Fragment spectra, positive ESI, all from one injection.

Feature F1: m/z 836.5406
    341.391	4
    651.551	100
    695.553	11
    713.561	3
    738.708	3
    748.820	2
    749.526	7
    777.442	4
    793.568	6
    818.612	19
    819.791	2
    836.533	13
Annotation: Likely the lipid PS 40:6 (C46H78NO10P, [M+H]+). A better scan would help confirm this. tR 24.8 min.
Peaks:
- 836.533 C46H79NO10P+ precursor
- 695.553 C45H76O3P+ (CH3NO7 lost)

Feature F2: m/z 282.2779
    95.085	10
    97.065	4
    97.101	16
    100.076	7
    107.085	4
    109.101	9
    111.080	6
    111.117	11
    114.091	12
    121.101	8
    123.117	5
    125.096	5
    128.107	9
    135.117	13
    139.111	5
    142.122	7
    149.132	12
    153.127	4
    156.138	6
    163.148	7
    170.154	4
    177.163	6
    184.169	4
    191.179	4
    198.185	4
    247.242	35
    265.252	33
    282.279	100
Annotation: Tentatively the lipid FA 18:1 amide (C18H35NO, [M+H]+). tR 25.3 min.
Peaks:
- 282.279 C18H36NO+ precursor
- 265.252 C18H33O+ (NH3 lost)
- 247.242 C18H31+ (H2O + NH3 lost)
- 198.185 C12H24NO+ (C6H12 lost)
- 184.169 C11H22NO+ (C7H14 lost)
- 170.154 C10H20NO+ (C8H16 lost)
- 156.138 C9H18NO+ (C9H18 lost)
- 153.127 C10H17O+ (C8H19N lost)
- 149.132 C11H17+ (C7H19NO lost)
- 142.122 C8H16NO+ (C10H20 lost)
- 139.111 C9H15O+ (C9H21N lost)
- 135.117 C10H15+ (C8H21NO lost)
- 128.107 C7H14NO+ (C11H22 lost)
- 125.096 C8H13O+ (C10H23N lost)
- 123.117 C9H15+ (C9H21NO lost)
- 121.101 C9H13+ (C9H23NO lost)
- 114.091 C6H12NO+ (C12H24 lost)
- 111.117 C8H15+ (C10H21NO lost)
- 111.080 C7H11O+ (C11H25N lost)
- 109.101 C8H13+ (C10H23NO lost)
- 107.085 C8H11+ (C10H25NO lost)
- 100.076 C5H10NO+ (C13H26 lost)
- 97.101 C7H13+ (C11H23NO lost)
- 97.065 C6H9O+ (C12H27N lost)
- 95.085 C7H11+ (C11H25NO lost)

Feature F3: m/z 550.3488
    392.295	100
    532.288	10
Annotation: Tentative composition C27H53NO8P+. A better scan would help confirm this. tR 24.8 min.

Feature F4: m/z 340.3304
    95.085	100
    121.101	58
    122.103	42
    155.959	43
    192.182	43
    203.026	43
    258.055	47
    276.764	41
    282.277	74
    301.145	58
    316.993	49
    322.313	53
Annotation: Tentative composition C20H42N3O+. A better scan would help confirm this. tR 25.0 min.

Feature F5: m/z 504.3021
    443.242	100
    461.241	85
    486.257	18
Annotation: The ion is C23H48NNaO7P+. A better scan would help confirm this. Some main peaks are unassigned, so the spectrum may be mixed. tR 23.5 min.

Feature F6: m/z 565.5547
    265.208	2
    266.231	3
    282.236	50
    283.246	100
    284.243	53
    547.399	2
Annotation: Tentative composition C36H71N2O2+. What was isolated is the M+2 isotope of that ion. tR 23.9 min.

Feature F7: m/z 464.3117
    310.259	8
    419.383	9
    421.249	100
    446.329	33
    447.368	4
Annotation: The ion is C23H47NO6P+. A better scan would help confirm this. Some main peaks are unassigned, so the spectrum may be mixed. tR 23.7 min.

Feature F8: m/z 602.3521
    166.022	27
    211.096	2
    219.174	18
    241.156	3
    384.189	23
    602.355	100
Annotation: [M+Na]+ of C34H49N3O5, probably Cn1c(=O)n(Cc2cc(C(C)(C)C)c(O)c(C(C)(C)C)c2)c(=O)n(Cc2cc(C(C)(C)C)c(O)c(C(C)(C)C)c2)c1=O. Class: Benzene and substituted derivatives. tR 25.0 min.
Possible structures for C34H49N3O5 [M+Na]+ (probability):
- Cn1c(=O)n(Cc2cc(C(C)(C)C)c(O)c(C(C)(C)C)c2)c(=O)n(Cc2cc(C(C)(C)C)c(O)c(C(C)(C)C)c2)c1=O (0.77)
- something else (0.23)
Peaks:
- 602.355 C34H49N3NaO5+ precursor
- 384.189 C19H27N3NaO4+
- 241.156 C15H22NaO+
- 219.174 C15H23O+ (*Cc1cc(C(C)(C)C)c(O)c(C(C)(C)C)c1)
- 211.096 C11H15O4+
- 166.022 C4H5N3NaO3+

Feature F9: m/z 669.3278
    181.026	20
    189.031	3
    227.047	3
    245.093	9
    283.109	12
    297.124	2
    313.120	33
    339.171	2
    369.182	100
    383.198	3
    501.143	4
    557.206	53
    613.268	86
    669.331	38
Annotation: Formula candidates: C41H46N2NaO5+, score 0.13. Mass differences fit C4H8 to 613.268. tR 24.6 min.

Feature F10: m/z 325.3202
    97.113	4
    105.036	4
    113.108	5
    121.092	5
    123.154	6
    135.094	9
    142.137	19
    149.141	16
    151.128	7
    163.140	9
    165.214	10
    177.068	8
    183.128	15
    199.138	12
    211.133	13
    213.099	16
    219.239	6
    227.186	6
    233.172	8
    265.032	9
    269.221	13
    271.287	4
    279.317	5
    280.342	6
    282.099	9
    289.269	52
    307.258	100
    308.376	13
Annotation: The ion is C20H41N2O+. A better scan would help confirm this. Some main peaks are unassigned, so the spectrum may be mixed. tR 25.6 min.

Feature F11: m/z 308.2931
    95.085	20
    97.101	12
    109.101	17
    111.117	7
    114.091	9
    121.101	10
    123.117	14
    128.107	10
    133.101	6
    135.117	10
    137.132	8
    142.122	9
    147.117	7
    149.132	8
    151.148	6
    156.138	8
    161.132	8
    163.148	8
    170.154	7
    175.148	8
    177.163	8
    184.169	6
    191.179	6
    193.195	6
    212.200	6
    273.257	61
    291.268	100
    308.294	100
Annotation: Likely the lipid FA 20:2 amide (C20H37NO, [M+H]+). tR 25.4 min.
Peaks:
- 308.294 C20H38NO+ precursor
- 291.268 C20H35O+ (NH3 lost)
- 273.257 C20H33+ (H2O + NH3 lost)
- 212.200 C13H26NO+ (C7H12 lost)
- 193.195 C14H25+ (C6H13NO lost)
- 191.179 C14H23+ (C6H15NO lost)
- 184.169 C11H22NO+ (C9H16 lost)
- 177.163 C13H21+ (C7H17NO lost)
- 170.154 C10H20NO+ (C10H18 lost)
- 163.148 C12H19+ (C8H19NO lost)
- 161.132 C12H17+ (C8H21NO lost)
- 156.138 C9H18NO+ (C11H20 lost)
- 151.148 C11H19+ (C9H19NO lost)
- 149.132 C11H17+ (C9H21NO lost)
- 147.117 C11H15+ (C9H23NO lost)
- 142.122 C8H16NO+ (C12H22 lost)
- 137.132 C10H17+ (C10H21NO lost)
- 135.117 C10H15+ (C10H23NO lost)
- 133.101 C10H13+ (C10H25NO lost)
- 128.107 C7H14NO+ (C13H24 lost)
- 123.117 C9H15+ (C11H23NO lost)
- 121.101 C9H13+ (C11H25NO lost)
- 114.091 C6H12NO+ (C14H26 lost)
- 111.117 C8H15+ (C12H23NO lost)
- 109.101 C8H13+ (C12H25NO lost)
- 97.101 C7H13+
- 95.085 C7H11+

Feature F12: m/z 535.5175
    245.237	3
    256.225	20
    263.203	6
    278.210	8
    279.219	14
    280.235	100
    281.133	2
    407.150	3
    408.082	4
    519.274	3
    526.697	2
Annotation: The ion is C34H67N2O2+. A better scan would help confirm this. Some main peaks are unassigned, so the spectrum may be mixed. tR 23.1 min.

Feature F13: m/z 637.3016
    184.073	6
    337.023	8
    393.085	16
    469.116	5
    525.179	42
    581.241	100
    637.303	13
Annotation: Formula candidates: C27H50NaO15+, score 0.68. Top candidate: [M+Na]+ of C27H50O15. Under C27H50NaO15+: fragments: 581.241 C23H42NaO15+, 525.179 C19H34NaO15+, 469.116 C15H26NaO15+, 393.085 C11H21O15+, 337.023 C7H13O15+. Mass differences fit C4H8 to 581.241. tR 23.1 min.

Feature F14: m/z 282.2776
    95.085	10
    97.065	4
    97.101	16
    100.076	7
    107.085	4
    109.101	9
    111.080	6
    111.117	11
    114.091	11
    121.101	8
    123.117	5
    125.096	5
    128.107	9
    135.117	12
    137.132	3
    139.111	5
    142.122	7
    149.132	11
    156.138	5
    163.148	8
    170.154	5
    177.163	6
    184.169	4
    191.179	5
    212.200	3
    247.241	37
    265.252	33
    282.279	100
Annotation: Tentatively the lipid FA 18:1 amide (C18H35NO, [M+H]+). tR 24.2 min.
Peaks:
- 282.279 C18H36NO+ precursor
- 265.252 C18H33O+ (NH3 lost)
- 247.241 C18H31+ (H2O + NH3 lost)
- 212.200 C13H26NO+ (C5H10 lost)
- 184.169 C11H22NO+ (C7H14 lost)
- 170.154 C10H20NO+ (C8H16 lost)
- 156.138 C9H18NO+ (C9H18 lost)
- 149.132 C11H17+ (C7H19NO lost)
- 142.122 C8H16NO+ (C10H20 lost)
- 139.111 C9H15O+ (C9H21N lost)
- 137.132 C10H17+ (C8H19NO lost)
- 135.117 C10H15+ (C8H21NO lost)
- 128.107 C7H14NO+ (C11H22 lost)
- 125.096 C8H13O+ (C10H23N lost)
- 123.117 C9H15+ (C9H21NO lost)
- 121.101 C9H13+ (C9H23NO lost)
- 114.091 C6H12NO+ (C12H24 lost)
- 111.117 C8H15+ (C10H21NO lost)
- 111.080 C7H11O+ (C11H25N lost)
- 109.101 C8H13+ (C10H23NO lost)
- 107.085 C8H11+ (C10H25NO lost)
- 100.076 C5H10NO+ (C13H26 lost)
- 97.101 C7H13+ (C11H23NO lost)
- 97.065 C6H9O+ (C12H27N lost)
- 95.085 C7H11+ (C11H25NO lost)

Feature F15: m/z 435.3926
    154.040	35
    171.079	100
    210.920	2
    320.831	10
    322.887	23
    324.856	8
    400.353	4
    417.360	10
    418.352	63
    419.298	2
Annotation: The ion is C27H51N2O2+. A better scan would help confirm this. tR 25.6 min.

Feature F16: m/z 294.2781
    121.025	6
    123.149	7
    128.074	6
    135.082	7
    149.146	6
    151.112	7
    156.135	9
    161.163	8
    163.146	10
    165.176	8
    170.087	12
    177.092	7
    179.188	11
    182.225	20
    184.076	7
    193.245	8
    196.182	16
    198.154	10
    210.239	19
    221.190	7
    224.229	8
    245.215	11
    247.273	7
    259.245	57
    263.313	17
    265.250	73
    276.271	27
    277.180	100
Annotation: Tentative composition C19H36NO+. tR 23.6 min.

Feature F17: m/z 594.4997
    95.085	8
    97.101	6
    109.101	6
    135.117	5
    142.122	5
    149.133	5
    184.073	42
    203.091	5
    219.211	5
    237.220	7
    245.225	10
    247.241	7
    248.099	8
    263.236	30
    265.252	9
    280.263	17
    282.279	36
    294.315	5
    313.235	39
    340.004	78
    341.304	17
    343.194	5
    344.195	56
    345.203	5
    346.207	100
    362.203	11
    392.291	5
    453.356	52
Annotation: Low-mass fragments fit 109.101 C8H13+, 97.101 C7H13+, 95.085 C7H11+. tR 24.4 min.

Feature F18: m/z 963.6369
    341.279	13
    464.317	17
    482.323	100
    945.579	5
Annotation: The ion is C46H97N2O14P2+. A better scan would help confirm this. tR 23.6 min.
Peaks:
- 482.323 C23H49NO7P+
- 341.279 C19H37N2O3+

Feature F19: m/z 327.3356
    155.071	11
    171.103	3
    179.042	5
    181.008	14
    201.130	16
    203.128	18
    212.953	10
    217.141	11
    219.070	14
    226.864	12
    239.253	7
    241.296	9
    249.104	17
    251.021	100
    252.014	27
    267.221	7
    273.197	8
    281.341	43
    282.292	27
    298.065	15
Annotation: The ion is C20H43N2O+. A better scan would help confirm this. Some main peaks are unassigned, so the spectrum may be mixed. tR 23.8 min.

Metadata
Organism: Mus musculus
Acquired on: LTQ Orbitrap Velos
Material: brain cortex
Extract: MPLEx chloroform/methanol, lipid phase
Strain: C57BL/6J
Method: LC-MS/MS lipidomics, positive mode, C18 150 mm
Treatment: wild-type West Nile virus
Time: 1 days
Title: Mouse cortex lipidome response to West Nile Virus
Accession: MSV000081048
